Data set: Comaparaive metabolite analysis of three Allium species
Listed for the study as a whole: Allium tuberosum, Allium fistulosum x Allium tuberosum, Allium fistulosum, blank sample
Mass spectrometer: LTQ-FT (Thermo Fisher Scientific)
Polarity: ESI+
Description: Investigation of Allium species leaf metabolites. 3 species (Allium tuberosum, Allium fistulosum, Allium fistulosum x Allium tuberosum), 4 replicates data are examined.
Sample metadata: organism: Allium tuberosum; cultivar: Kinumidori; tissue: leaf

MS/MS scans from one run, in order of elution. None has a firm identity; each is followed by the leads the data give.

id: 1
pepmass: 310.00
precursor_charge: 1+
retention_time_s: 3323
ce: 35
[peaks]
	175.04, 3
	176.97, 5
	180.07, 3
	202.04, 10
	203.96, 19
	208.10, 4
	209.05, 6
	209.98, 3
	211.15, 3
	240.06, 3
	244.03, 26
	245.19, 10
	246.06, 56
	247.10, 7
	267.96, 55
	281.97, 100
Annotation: Reads as inorganic or metal-containing ion. This scan alone may not settle the call.

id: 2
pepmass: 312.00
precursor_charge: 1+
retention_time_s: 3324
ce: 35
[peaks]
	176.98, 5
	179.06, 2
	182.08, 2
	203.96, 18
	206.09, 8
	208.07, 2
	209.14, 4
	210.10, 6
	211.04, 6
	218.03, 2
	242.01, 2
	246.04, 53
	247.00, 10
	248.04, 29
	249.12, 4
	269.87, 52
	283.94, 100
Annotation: Reads as inorganic or metal-containing ion. This scan alone may not settle the call.

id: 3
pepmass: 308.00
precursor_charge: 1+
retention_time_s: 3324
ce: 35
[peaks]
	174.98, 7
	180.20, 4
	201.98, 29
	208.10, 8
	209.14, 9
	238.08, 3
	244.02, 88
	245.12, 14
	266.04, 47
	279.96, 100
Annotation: Reads as inorganic or metal-containing ion. This scan alone may not settle the call.

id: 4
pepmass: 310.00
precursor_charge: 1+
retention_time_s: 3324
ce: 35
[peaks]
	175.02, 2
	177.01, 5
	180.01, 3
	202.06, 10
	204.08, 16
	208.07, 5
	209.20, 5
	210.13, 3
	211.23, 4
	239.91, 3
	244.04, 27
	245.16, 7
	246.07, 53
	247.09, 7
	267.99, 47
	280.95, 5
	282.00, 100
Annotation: Reads as inorganic or metal-containing ion. This scan alone may not settle the call.

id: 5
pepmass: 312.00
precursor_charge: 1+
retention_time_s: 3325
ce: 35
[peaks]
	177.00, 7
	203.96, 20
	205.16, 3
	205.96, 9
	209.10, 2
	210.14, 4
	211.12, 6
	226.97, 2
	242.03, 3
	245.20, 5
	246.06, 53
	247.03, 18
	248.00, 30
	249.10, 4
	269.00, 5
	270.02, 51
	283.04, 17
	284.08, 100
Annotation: Reads as inorganic or metal-containing ion. This scan alone may not settle the call.

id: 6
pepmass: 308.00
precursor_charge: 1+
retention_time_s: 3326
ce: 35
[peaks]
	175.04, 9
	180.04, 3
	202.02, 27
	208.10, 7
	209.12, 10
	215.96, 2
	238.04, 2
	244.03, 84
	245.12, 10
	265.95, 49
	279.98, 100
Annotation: Reads as inorganic or metal-containing ion. This scan alone may not settle the call.

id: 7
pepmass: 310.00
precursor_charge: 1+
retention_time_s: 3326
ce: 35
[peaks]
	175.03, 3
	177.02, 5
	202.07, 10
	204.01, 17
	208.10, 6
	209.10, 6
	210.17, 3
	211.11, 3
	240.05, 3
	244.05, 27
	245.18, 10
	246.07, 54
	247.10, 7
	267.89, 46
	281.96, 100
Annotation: Reads as inorganic or metal-containing ion. This scan alone may not settle the call.

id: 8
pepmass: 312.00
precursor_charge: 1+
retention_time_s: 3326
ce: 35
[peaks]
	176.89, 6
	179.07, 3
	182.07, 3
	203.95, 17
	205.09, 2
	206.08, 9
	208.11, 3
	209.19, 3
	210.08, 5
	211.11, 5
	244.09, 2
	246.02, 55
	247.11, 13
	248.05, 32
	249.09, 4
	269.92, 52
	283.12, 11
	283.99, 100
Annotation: Reads as inorganic or metal-containing ion. This scan alone may not settle the call.

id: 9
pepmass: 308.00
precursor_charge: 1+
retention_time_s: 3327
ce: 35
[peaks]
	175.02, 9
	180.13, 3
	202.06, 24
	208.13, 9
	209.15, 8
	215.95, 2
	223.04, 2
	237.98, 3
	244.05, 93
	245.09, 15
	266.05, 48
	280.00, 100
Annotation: Reads as inorganic or metal-containing ion. This scan alone may not settle the call.

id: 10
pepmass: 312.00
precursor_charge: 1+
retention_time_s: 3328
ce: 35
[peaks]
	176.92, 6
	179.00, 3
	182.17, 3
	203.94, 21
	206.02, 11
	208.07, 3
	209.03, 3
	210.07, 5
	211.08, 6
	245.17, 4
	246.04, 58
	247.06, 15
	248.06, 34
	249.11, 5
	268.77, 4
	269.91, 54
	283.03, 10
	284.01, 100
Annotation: Reads as inorganic or metal-containing ion. This scan alone may not settle the call.

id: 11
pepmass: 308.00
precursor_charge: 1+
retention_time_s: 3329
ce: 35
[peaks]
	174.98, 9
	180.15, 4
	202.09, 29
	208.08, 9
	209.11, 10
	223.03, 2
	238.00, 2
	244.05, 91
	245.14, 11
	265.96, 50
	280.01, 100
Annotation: Reads as inorganic or metal-containing ion. This scan alone may not settle the call.

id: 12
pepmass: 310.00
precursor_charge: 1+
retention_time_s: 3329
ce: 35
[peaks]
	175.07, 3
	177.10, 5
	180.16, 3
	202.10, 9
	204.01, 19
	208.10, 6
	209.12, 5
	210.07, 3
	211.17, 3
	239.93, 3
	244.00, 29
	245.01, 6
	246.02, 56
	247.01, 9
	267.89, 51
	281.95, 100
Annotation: Reads as inorganic or metal-containing ion. This scan alone may not settle the call.

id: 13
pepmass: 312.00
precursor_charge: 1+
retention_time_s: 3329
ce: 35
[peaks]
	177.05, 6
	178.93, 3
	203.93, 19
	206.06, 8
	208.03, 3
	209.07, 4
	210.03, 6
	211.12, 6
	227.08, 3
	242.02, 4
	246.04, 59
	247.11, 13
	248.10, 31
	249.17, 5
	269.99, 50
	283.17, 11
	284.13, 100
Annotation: Reads as inorganic or metal-containing ion. This scan alone may not settle the call.

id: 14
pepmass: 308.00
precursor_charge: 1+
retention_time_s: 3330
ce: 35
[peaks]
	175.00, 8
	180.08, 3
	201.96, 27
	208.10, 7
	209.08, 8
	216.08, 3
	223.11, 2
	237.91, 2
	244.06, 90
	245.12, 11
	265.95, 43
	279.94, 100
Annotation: Reads as inorganic or metal-containing ion. This scan alone may not settle the call.

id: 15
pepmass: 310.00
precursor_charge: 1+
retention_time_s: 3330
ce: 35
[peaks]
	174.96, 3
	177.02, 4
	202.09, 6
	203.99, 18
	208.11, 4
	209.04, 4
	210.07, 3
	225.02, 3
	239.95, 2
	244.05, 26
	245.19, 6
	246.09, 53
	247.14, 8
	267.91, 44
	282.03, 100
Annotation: Reads as inorganic or metal-containing ion. This scan alone may not settle the call.
